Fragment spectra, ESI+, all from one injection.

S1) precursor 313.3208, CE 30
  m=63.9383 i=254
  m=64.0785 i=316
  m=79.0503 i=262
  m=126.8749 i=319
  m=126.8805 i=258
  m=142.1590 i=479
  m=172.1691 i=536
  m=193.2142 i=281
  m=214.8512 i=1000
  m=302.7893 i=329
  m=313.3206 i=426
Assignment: Best ion formula, uncertain: C19H41N2O+. The call may need more than this one scan. Some main peaks are unassigned, so the spectrum may be mixed. tR 3.4 min.

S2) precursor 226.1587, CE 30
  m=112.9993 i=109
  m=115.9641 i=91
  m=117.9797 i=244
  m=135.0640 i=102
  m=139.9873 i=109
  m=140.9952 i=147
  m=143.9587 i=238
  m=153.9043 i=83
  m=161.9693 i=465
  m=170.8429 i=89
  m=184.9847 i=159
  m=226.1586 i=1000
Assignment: Reads as inorganic or metal-containing ion. The spectrum may be mixed. tR 3.3 min.

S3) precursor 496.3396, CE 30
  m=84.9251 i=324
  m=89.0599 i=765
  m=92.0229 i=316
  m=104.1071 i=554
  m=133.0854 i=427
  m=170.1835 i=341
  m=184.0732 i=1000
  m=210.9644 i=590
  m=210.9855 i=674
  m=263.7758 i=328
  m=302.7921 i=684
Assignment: Best ion formula, uncertain: C24H51NO7P+. The spectrum may be mixed. tR 3.4 min.

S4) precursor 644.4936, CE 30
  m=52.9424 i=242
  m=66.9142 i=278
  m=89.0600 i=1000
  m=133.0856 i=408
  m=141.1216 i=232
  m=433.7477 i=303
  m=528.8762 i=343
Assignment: Tentatively CCCCCCCCCCCCOCCOCCOCCOCCOCCOCCOCCOCCOCCOCCO or a related isomer (C32H66O11, [M+NH4]+). tR 3.3 min.
Peak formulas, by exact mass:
  89.0600 C4H9O2+
  133.0856 C6H13O3+
Candidates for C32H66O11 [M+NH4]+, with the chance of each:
  CCCCCCCCCCCCOCCOCCOCCOCCOCCOCCOCCOCCOCCOCCO, p=53%
  none of these, p=47%

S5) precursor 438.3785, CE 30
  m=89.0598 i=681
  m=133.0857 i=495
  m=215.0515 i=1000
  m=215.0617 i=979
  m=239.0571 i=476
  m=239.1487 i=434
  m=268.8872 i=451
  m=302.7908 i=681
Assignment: Best ion formula, uncertain: C23H52NO6+. The call may need more than this one scan. Some main peaks are unassigned, so the spectrum may be mixed. tR 3.3 min.

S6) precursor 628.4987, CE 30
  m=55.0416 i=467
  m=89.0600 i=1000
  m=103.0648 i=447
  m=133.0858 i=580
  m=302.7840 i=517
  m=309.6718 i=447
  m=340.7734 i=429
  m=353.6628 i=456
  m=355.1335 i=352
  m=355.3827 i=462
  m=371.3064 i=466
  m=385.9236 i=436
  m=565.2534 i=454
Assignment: Best ion formula, uncertain: C32H70NO10+. Some main peaks are unassigned, so the spectrum may be mixed. tR 3.3 min.

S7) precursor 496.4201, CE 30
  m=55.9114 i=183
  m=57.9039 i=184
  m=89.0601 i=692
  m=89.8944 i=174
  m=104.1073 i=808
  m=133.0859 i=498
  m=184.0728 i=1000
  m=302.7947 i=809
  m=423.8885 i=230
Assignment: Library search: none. No confident formula. The spectrum may be mixed. tR 3.2 min.

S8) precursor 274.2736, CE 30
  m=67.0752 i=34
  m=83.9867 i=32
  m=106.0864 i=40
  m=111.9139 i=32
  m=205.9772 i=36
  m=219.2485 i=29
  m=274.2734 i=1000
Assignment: Best ion formula, uncertain: C16H36NO2+. tR 3.3 min.

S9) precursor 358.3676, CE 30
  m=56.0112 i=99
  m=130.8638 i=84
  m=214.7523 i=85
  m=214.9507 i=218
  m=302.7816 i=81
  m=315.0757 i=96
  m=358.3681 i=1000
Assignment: Best ion formula, uncertain: C22H48NO2+. tR 3.3 min.

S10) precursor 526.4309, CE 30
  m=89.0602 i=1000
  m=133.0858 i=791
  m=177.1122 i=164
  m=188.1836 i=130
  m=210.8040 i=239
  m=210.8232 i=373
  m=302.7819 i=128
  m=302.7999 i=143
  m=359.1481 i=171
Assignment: Best ion formula, uncertain: C27H60NO8+. The call may need more than this one scan. tR 3.3 min.
Candidates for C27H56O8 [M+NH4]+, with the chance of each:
  CCCCCCCCCCCCCOCCOCCOCCOCCOCCOCCOCCO, p=13%
  CC(C)CCCCCCCCCCOCCOCCOCCOCCOCCOCCOCCO, p=10%
  none of these, p=77%

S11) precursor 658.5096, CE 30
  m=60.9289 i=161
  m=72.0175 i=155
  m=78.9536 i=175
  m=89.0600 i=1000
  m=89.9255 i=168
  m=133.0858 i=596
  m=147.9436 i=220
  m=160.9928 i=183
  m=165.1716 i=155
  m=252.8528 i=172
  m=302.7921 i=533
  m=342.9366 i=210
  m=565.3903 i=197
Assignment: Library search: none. No confident formula. tR 3.3 min.

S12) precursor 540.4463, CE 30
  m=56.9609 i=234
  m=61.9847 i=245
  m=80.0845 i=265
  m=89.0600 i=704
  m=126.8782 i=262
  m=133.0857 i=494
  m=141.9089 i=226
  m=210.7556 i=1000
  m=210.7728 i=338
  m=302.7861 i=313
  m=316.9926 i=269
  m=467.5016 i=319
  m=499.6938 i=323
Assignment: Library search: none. No confident formula. tR 3.3 min.

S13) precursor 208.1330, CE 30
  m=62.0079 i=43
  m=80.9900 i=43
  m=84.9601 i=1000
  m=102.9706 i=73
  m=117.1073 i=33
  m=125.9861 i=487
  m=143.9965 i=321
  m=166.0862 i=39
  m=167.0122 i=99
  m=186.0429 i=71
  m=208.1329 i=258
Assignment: Best ion formula, uncertain: C12H18NO2+. The call may need more than this one scan. Some main peaks are unassigned, so the spectrum may be mixed. The spectrum may be mixed. tR 3.3 min.

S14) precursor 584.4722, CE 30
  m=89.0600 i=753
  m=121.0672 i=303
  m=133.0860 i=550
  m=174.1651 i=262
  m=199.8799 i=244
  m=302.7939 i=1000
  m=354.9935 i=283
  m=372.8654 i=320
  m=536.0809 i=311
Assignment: Best ion formula, uncertain: C30H66NO9+. Some main peaks are unassigned, so the spectrum may be mixed. tR 3.3 min.

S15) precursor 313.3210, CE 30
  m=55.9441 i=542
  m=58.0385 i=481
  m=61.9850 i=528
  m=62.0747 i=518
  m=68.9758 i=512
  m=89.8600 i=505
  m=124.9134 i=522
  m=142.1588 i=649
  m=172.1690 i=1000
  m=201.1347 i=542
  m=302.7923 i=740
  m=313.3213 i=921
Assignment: Best ion formula, uncertain: C19H41N2O+. The call may need more than this one scan. Some main peaks are unassigned, so the spectrum may be mixed. tR 3.2 min.

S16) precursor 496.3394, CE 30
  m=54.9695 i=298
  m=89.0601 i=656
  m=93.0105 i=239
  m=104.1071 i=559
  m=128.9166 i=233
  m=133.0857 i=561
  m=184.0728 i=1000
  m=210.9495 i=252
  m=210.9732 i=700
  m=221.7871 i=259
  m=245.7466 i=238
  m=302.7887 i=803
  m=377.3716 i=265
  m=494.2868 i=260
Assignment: Best ion formula, uncertain: C24H51NO7P+. Some main peaks are unassigned, so the spectrum may be mixed. The spectrum may be mixed. tR 3.2 min.

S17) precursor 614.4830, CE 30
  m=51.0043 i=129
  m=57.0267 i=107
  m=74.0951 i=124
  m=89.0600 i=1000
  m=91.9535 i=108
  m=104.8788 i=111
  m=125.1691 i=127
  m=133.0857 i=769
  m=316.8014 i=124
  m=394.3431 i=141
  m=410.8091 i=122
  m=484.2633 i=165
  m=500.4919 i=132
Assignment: C31H68NO10+; most likely C31H64O10 as [M+NH4]+. No structure assigned. tR 3.3 min.
Peak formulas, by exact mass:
  89.0600 C4H9O2+
  133.0857 C6H13O3+
Candidates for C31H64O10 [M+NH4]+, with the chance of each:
  CCCCCCCCCCCCCOCCOCCOCCOCCOCCOCCOCCOCCOCCO, p=17%
  CCCCCCCOCCOCCOCCOCCOCCOCCOCCOCCOCCOCCCCCC, p=3%
  none of these, p=80%

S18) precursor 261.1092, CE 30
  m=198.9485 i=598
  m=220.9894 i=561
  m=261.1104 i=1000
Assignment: Best ion formula, uncertain: C10H22KO5+. This ion alone may not settle the call. tR 3.3 min.

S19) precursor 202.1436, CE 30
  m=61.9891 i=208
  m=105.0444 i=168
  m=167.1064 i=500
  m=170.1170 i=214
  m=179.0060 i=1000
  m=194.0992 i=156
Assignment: Best ion formula, uncertain: C10H20NO3+. The call may need more than this one scan. The spectrum may be mixed. tR 3.2 min.

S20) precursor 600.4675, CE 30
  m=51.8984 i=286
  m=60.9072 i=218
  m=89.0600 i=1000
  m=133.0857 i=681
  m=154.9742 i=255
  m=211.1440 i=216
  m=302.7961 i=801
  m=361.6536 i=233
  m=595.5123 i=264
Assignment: Tentatively Polidocanol, CCCCCCCCCCCCOCCOCCOCCOCCOCCOCCOCCOCCOCCO or a related isomer (C30H62O10, [M+NH4]+). Some main peaks are unassigned, so the spectrum may be mixed. tR 3.3 min.

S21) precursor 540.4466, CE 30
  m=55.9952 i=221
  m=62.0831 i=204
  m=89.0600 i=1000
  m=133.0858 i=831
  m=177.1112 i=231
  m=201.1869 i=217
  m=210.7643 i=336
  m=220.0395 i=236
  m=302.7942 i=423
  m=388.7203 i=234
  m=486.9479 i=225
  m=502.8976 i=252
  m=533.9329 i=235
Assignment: Ion formula C28H62NO8+; adduct and structure open. A better scan would help confirm this. Some main peaks are unassigned, so the spectrum may be mixed. tR 3.2 min.

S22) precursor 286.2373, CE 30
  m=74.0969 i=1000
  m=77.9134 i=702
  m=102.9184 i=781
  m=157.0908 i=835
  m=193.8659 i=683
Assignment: Ion formula C16H32NO3+; adduct and structure open. Some main peaks are unassigned, so the spectrum may be mixed. tR 3.3 min.

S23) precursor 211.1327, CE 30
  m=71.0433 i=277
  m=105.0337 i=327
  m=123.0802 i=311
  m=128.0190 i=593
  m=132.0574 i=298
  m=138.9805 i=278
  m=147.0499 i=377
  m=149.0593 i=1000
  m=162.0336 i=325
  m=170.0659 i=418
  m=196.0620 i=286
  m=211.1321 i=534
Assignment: Best ion formula, uncertain: C12H19O3+. Some main peaks are unassigned, so the spectrum may be mixed. The spectrum may be mixed. tR 3.3 min.

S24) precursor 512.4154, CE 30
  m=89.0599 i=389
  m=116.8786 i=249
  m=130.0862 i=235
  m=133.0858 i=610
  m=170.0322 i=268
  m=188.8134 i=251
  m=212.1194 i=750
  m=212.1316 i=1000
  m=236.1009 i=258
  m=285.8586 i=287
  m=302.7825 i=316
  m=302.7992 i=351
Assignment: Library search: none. No confident formula. tR 3.3 min.

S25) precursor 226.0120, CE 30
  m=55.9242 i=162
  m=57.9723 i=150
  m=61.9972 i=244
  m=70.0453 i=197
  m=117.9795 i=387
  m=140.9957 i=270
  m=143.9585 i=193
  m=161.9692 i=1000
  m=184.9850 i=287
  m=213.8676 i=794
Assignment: Reads as inorganic or metal-containing ion. The spectrum may be mixed. tR 3.2 min.

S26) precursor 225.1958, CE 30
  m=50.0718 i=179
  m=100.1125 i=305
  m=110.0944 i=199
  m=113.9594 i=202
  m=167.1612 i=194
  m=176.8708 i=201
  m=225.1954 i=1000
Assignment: Best ion formula, uncertain: C13H25N2O+. The spectrum may be mixed. tR 3.2 min.

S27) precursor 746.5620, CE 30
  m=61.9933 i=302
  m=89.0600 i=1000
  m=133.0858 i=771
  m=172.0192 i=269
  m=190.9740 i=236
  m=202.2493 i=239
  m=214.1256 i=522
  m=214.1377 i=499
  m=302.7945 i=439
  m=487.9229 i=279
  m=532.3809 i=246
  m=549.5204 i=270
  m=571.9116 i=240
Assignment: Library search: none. No confident formula. tR 3.4 min.

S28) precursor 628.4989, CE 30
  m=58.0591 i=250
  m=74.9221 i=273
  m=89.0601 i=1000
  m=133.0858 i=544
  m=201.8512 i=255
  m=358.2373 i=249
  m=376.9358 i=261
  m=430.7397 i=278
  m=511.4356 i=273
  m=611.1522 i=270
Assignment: Best ion formula, uncertain: C32H70NO10+. Some main peaks are unassigned, so the spectrum may be mixed. tR 3.1 min.

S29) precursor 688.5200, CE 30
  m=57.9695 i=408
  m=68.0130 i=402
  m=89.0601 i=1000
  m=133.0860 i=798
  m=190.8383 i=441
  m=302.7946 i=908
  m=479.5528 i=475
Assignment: Best ion formula, uncertain: C34H74NO12+. Some main peaks are unassigned, so the spectrum may be mixed. tR 3.4 min.

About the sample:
Acquired on: Thermo Q Exactive HF-X Orbitrap
Study design: Hep3B liver cells expressing wild type or I148M mutant PNPLA3 were grown with or without oleic acid to study effects on the cellular lipidome. The design crosses genotype with oleic acid supplementation, with three biological replicates and technical injections each.
Method: data-dependent MS2, positive mode
Run type: pooled QC
This injection: material: Hep3B Cells; chromatography: Reversed phase; Thermo Accucore C30 (150 x 2.1mm,2.6um)
Project: Hep3B PNPLA3 wild type and PNPLA3(I148M) lipidomics
